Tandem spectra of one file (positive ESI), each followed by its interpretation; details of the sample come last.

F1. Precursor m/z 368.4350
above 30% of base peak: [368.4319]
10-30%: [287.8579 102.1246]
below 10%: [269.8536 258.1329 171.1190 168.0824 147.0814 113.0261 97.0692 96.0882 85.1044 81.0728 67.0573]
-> Unknown. It comes off at 6.1 min.

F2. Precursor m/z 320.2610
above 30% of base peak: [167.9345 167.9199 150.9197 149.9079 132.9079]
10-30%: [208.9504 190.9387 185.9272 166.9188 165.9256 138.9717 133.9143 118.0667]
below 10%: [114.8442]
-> Best ion formula, uncertain: C20H34NO2+. Some main peaks are unassigned, so the spectrum may be mixed. It comes off at 6.2 min.

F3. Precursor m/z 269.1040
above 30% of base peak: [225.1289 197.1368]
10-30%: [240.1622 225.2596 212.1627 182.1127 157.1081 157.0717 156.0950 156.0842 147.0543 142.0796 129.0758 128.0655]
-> Unassigned. It comes off at 6.6 min.

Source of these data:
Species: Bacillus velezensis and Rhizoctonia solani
Mass spectrometer: Xevo G2 Q-Tof
Preparation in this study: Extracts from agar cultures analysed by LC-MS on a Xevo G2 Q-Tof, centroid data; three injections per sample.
Setting: co-culture zone, pathogen side
Treatment: co-culture with R. solani
Dataset: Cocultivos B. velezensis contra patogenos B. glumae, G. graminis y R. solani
Keywords: coculture
MassIVE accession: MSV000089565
